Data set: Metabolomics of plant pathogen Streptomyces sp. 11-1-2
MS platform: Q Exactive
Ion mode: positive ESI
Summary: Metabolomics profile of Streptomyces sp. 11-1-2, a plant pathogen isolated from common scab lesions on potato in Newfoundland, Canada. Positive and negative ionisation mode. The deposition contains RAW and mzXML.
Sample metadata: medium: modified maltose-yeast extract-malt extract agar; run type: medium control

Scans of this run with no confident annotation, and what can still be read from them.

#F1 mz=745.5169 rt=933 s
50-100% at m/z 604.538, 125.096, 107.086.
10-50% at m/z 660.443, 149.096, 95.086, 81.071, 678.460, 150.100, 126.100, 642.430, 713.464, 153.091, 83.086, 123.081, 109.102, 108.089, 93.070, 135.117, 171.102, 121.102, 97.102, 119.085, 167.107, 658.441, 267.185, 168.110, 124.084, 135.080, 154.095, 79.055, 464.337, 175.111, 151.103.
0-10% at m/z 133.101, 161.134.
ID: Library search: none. No formula scored well. Small ions: 171.102 C9H15O3+, 167.107 C10H15O2+, 149.096 C10H13O+, 135.117 C10H15+, 135.080 C9H11O+, 133.101 C10H13+, 125.096 C8H13O+, 123.081 C8H11O+, 121.102 C9H13+, 119.085 C9H11+, 109.102 C8H13+, 107.086 C8H11+, 97.102 C7H13+, 95.086 C7H11+, 93.070 C7H9+, 83.086 C6H11+, 79.055 C6H7+.

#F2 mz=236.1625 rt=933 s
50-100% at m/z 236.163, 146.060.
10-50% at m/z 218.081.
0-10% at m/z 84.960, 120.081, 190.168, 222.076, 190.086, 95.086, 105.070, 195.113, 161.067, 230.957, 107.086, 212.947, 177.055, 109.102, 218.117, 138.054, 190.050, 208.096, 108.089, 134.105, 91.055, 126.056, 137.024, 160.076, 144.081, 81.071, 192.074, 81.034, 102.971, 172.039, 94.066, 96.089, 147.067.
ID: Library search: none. No formula scored well. Small ions: 109.102 C8H13+, 95.086 C7H11+.

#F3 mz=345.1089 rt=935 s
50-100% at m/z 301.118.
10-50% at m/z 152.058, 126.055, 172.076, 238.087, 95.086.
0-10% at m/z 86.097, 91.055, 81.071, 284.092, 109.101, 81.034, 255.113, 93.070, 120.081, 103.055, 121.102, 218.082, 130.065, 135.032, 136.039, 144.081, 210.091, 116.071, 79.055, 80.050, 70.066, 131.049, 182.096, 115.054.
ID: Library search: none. Formula candidates: C17H17N2O6+ (score 0.12, explains 92%). Small ions: 172.076 C11H10NO+, 126.055 C6H8NO2+, 121.102 C9H13+, 120.081 C8H10N+, 109.101 C8H13+, 103.055 C8H7+, 95.086 C7H11+, 93.070 C7H9+, 91.055 C7H7+, 86.097 C5H12N+.

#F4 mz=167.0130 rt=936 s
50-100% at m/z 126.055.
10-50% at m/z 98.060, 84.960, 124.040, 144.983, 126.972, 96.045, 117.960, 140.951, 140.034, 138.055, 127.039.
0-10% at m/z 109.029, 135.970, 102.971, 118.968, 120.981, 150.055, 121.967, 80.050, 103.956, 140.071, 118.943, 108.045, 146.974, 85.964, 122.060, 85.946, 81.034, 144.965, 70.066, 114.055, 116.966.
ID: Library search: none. No formula scored well.

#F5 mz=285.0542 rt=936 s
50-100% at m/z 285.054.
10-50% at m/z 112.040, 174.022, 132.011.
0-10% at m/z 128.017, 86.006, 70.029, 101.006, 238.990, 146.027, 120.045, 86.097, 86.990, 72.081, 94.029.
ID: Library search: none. Formula candidates: C11H13N2O5S+ (score 0.45, explains 78%). Small ions: 112.040 C5H6NO2+.

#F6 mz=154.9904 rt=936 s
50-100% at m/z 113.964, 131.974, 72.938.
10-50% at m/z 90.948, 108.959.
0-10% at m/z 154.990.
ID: Likely inorganic or metal-containing ion. Estimated probability 0.80.

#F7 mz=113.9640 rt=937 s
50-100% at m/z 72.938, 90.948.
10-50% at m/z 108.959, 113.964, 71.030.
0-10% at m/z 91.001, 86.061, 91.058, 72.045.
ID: Probably not a sample metabolite as such: iron adduct ion, FeC2H4NO+. Estimated probability 0.97.

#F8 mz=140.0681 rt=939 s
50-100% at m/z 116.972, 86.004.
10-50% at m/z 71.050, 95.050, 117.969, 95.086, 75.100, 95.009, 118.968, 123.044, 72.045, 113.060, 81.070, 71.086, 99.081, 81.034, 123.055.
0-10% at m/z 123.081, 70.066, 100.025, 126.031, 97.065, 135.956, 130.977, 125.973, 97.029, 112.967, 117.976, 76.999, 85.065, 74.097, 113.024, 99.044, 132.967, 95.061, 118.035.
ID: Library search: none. No formula scored well. Small ions: 95.061 C5H7N2+, 85.065 C5H9O+.
